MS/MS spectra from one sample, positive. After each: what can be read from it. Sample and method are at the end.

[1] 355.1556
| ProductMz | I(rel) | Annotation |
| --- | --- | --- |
| 57.011 | 15 |  |
| 73.047 | 93 |  |
| 91.057 | 261 |  |
| 154.049 | 18 |  |
| 189.073 | 999 | C6H14NaO5+ (C6H14O5 lost) |
| 207.071 | 71 |  |
| 268.976 | 29 |  |
| 285.009 | 200 |  |
Annotation?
Tentatively Diglycerol, OCC(O)COCC(O)CO (C6H14O5, [2M+Na]+). Class: Glycerolipids. Another ion of the same compound would help confirm this. Estimated probability 0.70. Retention 0.7 min.

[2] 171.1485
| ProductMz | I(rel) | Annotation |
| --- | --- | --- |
| 55.055 | 23 | C4H7+ (C5H12N2O lost) |
| 57.034 | 20 |  |
| 57.070 | 32 | C4H9+ (C5H10N2O lost) |
| 69.070 | 35 | C5H9+ (C4H10N2O lost) |
| 71.049 | 20 |  |
| 72.044 | 249 | C3H6NO+ (C6H13N lost) |
| 73.028 | 19 |  |
| 83.085 | 72 | C6H11+ (C3H8N2O lost) |
| 85.065 | 21 |  |
| 89.071 | 577 | C3H9N2O+ (C6H10 lost) |
| 93.070 | 24 | C7H9+ (C2H10N2O lost) |
| 97.065 | 28 | C6H9O+ (C3H10N2 lost) |
| 107.085 | 32 | C8H11+ (CH8N2O lost) |
| 111.081 | 20 |  |
| 112.991 | 21 |  |
| 125.060 | 18 |  |
| 125.096 | 30 | C8H13O+ (CH6N2 lost) |
| 131.002 | 36 |  |
| 146.973 | 19 |  |
| 149.012 | 30 |  |
| 153.091 | 49 |  |
| 171.149 | 999 | C9H19N2O+ precursor |
What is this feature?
Tentatively 3-Cyclohexyl-1,1-dimethylurea, CN(C)C(=O)NC1CCCCC1 (C9H18N2O, [M+H]+). Estimated probability 0.63. Retention 0.7 min.
Structure candidates for C9H18N2O [M+H]+, most likely first: 3-Cyclohexyl-1,1-dimethylurea, CN(C)C(=O)NC1CCCCC1 (63%); other (37%)

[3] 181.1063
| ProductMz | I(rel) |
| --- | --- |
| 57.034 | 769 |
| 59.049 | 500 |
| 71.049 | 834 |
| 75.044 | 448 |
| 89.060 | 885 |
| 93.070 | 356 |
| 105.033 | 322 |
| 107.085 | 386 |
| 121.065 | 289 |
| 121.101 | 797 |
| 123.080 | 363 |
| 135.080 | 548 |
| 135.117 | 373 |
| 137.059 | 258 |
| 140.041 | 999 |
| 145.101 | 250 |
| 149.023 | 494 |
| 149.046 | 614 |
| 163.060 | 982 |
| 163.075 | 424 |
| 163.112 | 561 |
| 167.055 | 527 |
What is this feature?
Ion C7H17O5+, likely [M+H]+ of C7H16O5; structure open. Retention 0.7 min.

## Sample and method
Source given for the study: Mammalia
Acquired on: Q Exactive
Preparation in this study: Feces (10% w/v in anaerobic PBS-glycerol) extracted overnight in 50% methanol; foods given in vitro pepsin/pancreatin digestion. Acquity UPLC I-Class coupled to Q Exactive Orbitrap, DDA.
Method: LC-MS/MS, Q Exactive, DDA
Dataset: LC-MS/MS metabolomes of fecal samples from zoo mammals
Keywords: Feces
